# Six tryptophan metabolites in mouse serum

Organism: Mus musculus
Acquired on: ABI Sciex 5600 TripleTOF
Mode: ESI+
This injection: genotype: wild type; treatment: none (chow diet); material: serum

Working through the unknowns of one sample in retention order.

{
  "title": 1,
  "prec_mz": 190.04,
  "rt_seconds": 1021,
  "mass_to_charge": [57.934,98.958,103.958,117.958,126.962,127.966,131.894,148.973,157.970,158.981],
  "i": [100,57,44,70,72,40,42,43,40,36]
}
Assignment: Reads as inorganic or metal-containing ion. This scan alone may not settle the call.

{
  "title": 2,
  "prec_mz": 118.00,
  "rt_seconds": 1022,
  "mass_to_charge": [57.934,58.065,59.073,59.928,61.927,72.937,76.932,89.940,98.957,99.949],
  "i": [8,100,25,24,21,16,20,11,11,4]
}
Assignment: Reads as inorganic or metal-containing ion. This scan alone may not settle the call.

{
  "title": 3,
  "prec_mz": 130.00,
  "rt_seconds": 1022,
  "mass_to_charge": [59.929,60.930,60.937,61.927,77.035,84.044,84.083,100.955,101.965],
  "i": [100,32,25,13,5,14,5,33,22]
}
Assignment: Reads as inorganic or metal-containing ion.

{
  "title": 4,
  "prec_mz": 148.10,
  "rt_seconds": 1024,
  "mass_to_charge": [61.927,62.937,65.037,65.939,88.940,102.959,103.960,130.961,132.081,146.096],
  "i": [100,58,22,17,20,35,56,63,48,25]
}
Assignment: Reads as inorganic or metal-containing ion.

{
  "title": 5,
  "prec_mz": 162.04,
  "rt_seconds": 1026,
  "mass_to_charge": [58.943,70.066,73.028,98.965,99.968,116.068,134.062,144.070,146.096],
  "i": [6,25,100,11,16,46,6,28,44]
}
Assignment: By mass alone: 73.028 C3H5O2+.

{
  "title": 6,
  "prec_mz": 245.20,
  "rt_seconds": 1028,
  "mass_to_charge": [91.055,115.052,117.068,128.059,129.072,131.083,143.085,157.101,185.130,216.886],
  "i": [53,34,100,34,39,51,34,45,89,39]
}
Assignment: Reads as inorganic or metal-containing ion. This scan alone may not settle the call.

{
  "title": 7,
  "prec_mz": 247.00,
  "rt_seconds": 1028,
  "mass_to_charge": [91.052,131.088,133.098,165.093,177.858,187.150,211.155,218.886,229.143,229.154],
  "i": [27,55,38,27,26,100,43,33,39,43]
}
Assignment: Reads as inorganic or metal-containing ion. This scan alone may not settle the call.

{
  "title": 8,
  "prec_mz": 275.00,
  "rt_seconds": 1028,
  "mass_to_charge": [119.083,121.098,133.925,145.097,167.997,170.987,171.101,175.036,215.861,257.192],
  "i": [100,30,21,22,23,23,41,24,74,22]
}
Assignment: Reads as inorganic or metal-containing ion. This scan alone may not settle the call.

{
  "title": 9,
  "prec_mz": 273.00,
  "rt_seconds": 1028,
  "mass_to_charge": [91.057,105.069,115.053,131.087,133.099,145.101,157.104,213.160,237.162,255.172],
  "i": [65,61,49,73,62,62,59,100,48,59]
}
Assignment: Reads as inorganic or metal-containing ion. This scan alone may not settle the call.

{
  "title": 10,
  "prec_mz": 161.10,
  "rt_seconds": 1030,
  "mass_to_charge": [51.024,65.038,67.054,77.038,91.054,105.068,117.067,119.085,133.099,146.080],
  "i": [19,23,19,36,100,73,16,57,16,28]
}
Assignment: No confident match or formula.

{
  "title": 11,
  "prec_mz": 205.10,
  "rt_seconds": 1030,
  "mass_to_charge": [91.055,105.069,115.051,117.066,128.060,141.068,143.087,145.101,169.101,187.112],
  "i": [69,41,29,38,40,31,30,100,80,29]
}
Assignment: By mass alone: 169.101 C13H13+, 117.066 C4H9N2O2+, 115.051 C4H7N2O2+.

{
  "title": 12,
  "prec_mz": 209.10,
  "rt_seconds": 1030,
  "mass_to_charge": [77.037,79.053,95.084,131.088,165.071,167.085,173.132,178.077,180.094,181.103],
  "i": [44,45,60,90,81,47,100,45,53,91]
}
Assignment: Reads as inorganic or metal-containing ion. This scan alone may not settle the call.

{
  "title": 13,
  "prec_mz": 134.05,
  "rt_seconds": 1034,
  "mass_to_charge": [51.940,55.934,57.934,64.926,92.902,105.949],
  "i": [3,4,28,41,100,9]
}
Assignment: Reads as inorganic or metal-containing ion.

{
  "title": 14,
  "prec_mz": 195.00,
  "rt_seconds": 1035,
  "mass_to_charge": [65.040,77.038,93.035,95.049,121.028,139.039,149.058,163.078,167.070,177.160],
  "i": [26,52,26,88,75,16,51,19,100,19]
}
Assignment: Unassigned.

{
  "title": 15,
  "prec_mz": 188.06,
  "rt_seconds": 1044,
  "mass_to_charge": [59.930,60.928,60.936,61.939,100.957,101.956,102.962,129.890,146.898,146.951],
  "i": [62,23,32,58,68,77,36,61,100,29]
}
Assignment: Reads as inorganic or metal-containing ion.

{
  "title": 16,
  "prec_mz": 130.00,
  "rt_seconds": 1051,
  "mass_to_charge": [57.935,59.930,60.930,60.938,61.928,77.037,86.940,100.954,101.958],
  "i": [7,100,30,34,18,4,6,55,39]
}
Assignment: Reads as inorganic or metal-containing ion.

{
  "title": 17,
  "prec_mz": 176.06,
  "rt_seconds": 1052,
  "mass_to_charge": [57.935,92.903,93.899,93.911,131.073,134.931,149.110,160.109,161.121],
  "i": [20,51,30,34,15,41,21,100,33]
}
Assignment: Reads as inorganic or metal-containing ion. This scan alone may not settle the call.

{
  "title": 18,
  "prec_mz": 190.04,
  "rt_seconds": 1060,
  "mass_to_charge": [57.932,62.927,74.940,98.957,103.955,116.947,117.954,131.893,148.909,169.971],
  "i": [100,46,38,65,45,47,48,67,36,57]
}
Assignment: Reads as inorganic or metal-containing ion. This scan alone may not settle the call.

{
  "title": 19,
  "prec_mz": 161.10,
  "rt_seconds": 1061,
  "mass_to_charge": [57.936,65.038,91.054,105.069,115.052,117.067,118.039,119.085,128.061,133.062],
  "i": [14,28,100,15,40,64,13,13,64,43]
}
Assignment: No confident match or formula.

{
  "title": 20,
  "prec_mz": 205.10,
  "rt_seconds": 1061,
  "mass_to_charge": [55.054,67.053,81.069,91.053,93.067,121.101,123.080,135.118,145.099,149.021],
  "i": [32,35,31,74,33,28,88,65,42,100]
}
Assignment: By mass alone: 55.054 C4H7+.

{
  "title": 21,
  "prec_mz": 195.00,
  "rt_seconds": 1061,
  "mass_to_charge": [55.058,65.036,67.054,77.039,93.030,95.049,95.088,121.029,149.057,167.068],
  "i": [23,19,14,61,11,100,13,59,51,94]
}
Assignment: No annotation.

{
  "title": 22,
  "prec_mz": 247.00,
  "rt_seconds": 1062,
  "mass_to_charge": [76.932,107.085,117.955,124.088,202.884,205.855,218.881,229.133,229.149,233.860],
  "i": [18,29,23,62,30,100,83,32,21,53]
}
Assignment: Reads as inorganic or metal-containing ion. This scan alone may not settle the call.

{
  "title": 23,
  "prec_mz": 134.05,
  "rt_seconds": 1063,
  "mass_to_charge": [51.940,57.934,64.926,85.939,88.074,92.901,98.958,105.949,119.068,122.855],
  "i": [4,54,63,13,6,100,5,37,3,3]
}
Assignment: Reads as inorganic or metal-containing ion.

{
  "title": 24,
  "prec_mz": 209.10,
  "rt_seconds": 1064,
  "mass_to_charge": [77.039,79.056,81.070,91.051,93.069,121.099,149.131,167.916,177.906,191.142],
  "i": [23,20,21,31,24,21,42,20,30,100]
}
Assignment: Reads as inorganic or metal-containing ion. This scan alone may not settle the call.

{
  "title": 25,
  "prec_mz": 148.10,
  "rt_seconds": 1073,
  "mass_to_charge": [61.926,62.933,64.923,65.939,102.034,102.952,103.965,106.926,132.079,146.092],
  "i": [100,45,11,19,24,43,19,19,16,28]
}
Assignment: Reads as inorganic or metal-containing ion.

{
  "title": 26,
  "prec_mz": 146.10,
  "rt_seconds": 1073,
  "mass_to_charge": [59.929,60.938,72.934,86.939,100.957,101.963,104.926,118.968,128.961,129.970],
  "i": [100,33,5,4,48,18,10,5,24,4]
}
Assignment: Reads as inorganic or metal-containing ion.

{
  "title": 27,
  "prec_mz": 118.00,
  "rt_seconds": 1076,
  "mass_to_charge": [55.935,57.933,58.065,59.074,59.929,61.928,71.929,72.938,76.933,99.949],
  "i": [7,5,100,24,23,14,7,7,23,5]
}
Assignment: Reads as inorganic or metal-containing ion. This scan alone may not settle the call.

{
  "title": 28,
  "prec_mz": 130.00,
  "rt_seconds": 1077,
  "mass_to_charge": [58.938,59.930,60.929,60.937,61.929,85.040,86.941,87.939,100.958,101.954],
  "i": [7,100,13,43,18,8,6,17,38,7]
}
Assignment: Reads as inorganic or metal-containing ion.

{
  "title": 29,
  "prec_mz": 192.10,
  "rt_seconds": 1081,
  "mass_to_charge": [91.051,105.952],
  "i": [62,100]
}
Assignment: Reads as inorganic or metal-containing ion. This scan alone may not settle the call.

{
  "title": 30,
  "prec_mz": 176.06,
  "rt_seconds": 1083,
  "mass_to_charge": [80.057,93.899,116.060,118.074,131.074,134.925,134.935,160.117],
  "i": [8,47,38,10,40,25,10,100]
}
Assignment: Reads as inorganic or metal-containing ion. This scan alone may not settle the call.

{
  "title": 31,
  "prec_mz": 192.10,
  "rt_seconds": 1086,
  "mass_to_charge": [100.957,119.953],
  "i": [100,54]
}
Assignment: Reads as inorganic or metal-containing ion. This scan alone may not settle the call.

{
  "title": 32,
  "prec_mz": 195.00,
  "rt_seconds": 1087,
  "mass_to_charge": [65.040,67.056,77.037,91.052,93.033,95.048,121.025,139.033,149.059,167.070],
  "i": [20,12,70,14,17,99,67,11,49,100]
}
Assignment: No annotation.

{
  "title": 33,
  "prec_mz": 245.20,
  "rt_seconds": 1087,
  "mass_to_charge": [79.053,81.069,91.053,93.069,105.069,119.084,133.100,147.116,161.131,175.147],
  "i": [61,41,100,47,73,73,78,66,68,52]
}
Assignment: Reads as inorganic or metal-containing ion. This scan alone may not settle the call.

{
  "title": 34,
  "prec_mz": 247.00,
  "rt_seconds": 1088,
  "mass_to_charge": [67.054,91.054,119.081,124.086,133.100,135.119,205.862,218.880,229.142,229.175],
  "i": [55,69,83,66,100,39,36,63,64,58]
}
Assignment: Reads as inorganic or metal-containing ion. This scan alone may not settle the call.
